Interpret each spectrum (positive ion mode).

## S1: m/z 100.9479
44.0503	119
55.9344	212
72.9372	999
Likely inorganic or metal-containing ion. (p = 0.80).

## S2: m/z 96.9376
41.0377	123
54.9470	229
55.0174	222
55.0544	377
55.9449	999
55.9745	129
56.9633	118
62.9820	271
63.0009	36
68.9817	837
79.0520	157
Likely inorganic or metal-containing ion. (p = 0.80).

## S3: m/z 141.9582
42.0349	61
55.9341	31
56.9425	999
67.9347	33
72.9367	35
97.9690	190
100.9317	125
Likely inorganic or metal-containing ion. (p = 0.80).

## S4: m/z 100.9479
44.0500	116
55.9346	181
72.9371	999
Likely inorganic or metal-containing ion. (p = 0.80).

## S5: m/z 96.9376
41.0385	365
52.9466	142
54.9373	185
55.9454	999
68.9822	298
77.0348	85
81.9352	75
Likely inorganic or metal-containing ion. (p = 0.80).

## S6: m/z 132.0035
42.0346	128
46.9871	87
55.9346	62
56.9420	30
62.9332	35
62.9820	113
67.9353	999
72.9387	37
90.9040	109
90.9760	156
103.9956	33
Likely inorganic or metal-containing ion. (p = 0.80).

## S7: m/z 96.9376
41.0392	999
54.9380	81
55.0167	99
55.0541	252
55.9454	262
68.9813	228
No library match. No confident formula.

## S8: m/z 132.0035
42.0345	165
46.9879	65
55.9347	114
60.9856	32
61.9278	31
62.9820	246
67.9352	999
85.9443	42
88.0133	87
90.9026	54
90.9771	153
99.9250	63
Likely inorganic or metal-containing ion. (p = 0.80).

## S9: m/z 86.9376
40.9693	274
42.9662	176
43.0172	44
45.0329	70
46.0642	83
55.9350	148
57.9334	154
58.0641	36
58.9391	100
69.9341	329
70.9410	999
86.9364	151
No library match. No confident formula.

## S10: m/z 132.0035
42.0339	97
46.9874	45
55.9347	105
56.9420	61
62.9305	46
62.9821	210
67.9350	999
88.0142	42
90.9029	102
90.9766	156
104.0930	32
Likely inorganic or metal-containing ion. (p = 0.80).

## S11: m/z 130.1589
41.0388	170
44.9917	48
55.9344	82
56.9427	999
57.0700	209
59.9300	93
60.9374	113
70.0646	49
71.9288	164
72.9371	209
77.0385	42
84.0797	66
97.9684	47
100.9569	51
The ion is C8H20N+. May be an in-source fragment. Much of the strong signal is not assigned to this ion.

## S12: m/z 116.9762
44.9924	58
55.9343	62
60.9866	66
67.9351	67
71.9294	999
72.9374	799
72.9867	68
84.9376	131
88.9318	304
Likely inorganic or metal-containing ion. (p = 0.80).

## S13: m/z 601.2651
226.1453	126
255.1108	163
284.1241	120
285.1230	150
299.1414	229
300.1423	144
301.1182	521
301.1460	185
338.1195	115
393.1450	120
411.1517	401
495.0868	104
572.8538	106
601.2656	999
Ion C33H37N4O7+, likely [M+H]+ of C33H36N4O7; structure open. Likely class: Tetrapyrroles and derivatives. (p = 0.87).
Peaks: 601.2656 C33H37N4O7+ precursor; 411.1517 C22H23N2O6+; 338.1195 C14H18N4O6+•; 301.1460 C21H19NO+•; 301.1182 C16H17N2O4+; 300.1423 C14H22NO6+; 299.1414 C22H19O+; 285.1230 C16H17N2O3+; 284.1241 C12H18N3O5+; 255.1108 C15H15N2O2+; 226.1453 C15H18N2+•

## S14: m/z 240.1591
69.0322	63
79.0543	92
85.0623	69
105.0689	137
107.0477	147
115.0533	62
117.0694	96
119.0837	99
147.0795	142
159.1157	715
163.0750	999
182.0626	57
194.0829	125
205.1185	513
Best ion formula, uncertain: C13H22NO3+. This ion alone may not settle the call. (p = 0.88).
Peaks: 163.0750 C10H11O2+ (C3H11NO lost); 159.1157 C12H15+ (CH7NO3 lost); 147.0795 C10H11O+ (C3H11NO2 lost); 117.0694 C9H9+; 115.0533 C9H7+; 105.0689 C8H9+; 79.0543 C6H7+

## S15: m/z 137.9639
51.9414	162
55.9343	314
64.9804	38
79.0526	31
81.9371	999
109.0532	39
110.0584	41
Likely inorganic or metal-containing ion. (p = 0.80).

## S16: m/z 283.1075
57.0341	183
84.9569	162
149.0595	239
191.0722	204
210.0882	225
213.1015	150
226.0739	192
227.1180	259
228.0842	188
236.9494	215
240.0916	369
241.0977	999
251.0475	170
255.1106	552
Ion C16H15N2O3+, likely [M+H]+ of C16H14N2O3; structure open. (p = 0.77).
Peaks: 255.1106 C15H15N2O2+ (CO lost); 241.0977 C14H13N2O2+ (C2H2O lost); 227.1180 C14H15N2O+ (C2O2 lost); 226.0739 C13H10N2O2+•; 213.1015 C13H13N2O+ (C3H2O2 lost); 191.0722 C14H9N+•; 149.0595 C9H9O2+; 57.0341 C3H5O+

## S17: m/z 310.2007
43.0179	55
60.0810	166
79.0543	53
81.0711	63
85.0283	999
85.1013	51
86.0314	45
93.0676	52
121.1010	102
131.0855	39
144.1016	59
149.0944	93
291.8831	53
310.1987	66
The ion is C17H28NO4+. Likely class: Fatty Acyls. (p = 0.95).
Peaks: 310.1987 C17H28NO4+ precursor; 144.1016 C7H14NO2+; 121.1010 C9H13+; 85.1013 C6H13+; 85.0283 C4H5O2+; 79.0543 C6H7+; 60.0810 C3H10N+; 43.0179 C2H3O+

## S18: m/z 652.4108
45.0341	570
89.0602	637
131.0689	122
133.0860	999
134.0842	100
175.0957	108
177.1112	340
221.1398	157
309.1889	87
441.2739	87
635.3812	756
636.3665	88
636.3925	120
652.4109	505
[M+NH4]+ of C28H58O15, probably HO-PEG14-OH, OCCOCCOCCOCCOCCOCCOCCOCCOCCOCCOCCOCCOCCOCCO. Likely class: Organooxygen compounds. (p = 0.82).
Peaks: 652.4109 C28H62NO15+ precursor; 635.3812 C28H59O15+ (NH3 lost); 309.1889 C14H29O7+ (piece *CCOCCOCCOCCOCCOCCOCCO); 221.1398 C13H19NO2+•; 177.1112 C8H17O4+ (piece *CCOCCOCCOCCO); 175.0957 C8H15O4+; 133.0860 C6H13O3+ (piece *CCOCCOCCO); 89.0602 C4H9O2+ (piece *CCOCCO); 45.0341 C2H5O+
Candidates for C28H58O15 [M+NH4]+, with the chance of each: HO-PEG14-OH, OCCOCCOCCOCCOCCOCCOCCOCCOCCOCCOCCOCCOCCOCCO: 0.82; not listed: 0.18

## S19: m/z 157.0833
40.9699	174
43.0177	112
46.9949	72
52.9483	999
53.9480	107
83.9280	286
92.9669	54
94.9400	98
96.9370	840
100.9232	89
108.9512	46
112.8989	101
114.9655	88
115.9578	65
Likely inorganic or metal-containing ion. (p = 0.80).

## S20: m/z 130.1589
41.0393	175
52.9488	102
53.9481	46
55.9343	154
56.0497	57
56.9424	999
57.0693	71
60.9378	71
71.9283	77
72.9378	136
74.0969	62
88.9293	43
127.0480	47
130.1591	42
The ion is C8H20N+. May be an in-source fragment. Much of the strong signal is not assigned to this ion.

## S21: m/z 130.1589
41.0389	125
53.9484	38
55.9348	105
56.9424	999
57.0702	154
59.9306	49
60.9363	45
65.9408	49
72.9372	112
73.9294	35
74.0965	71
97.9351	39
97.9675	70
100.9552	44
The ion is C8H20N+. May be an in-source fragment. Much of the strong signal is not assigned to this ion.

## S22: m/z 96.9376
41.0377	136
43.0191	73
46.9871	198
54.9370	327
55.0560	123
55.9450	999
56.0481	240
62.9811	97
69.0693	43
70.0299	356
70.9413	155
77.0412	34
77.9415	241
Likely inorganic or metal-containing ion. This scan alone may not settle the call. (p = 0.78).

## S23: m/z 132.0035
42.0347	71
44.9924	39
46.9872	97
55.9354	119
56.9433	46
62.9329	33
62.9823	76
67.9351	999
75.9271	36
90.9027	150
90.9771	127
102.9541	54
Likely inorganic or metal-containing ion. (p = 0.80).

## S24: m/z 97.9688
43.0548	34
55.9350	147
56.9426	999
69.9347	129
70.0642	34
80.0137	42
Likely inorganic or metal-containing ion. (p = 0.80).

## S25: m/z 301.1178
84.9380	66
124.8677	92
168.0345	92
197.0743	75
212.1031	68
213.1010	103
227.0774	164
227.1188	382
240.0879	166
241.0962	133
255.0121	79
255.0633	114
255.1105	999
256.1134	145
Ion C16H17N2O4+, likely [M+H]+ of C16H16N2O4; structure open. (p = 0.79).
Peaks: 255.1105 C15H15N2O2+ (CH2O2 lost); 255.0633 C15H11O4+ (CH6N2 lost); 241.0962 C14H13N2O2+ (C2H4O2 lost); 240.0879 C14H12N2O2+•; 213.1010 C13H13N2O+ (C3H4O3 lost)

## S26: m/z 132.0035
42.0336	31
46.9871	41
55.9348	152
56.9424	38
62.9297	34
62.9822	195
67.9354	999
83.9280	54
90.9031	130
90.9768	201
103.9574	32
Likely inorganic or metal-containing ion. (p = 0.80).

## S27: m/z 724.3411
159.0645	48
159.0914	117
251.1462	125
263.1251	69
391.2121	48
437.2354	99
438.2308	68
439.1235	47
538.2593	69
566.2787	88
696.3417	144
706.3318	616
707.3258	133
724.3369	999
Ion C34H46N9O9+, likely [M+H]+ of C34H45N9O9; structure open. Likely class: Carboxylic acids and derivatives. This scan alone may not settle the call. (p = 0.87).
Peaks: 724.3369 C34H46N9O9+ precursor; 706.3318 C34H44N9O8+ (H2O lost); 696.3417 C33H46N9O8+ (CO lost); 538.2593 C23H36N7O8+; 439.1235 C21H19N4O7+; 263.1251 C11H15N6O2+; 251.1462 C7H19N6O4+; 159.0914 C10H11N2+; 159.0645 C7H11O4+

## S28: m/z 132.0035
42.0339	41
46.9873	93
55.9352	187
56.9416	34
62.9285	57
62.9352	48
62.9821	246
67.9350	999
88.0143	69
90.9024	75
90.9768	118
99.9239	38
Likely inorganic or metal-containing ion. (p = 0.80).

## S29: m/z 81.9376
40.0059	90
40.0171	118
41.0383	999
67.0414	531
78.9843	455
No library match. No confident formula.

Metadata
Source: Homo sapiens
MS platform: 6545 Q-TOF LC/MS
Project: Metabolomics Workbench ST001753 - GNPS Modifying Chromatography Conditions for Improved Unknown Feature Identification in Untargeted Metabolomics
Tags: GNPS
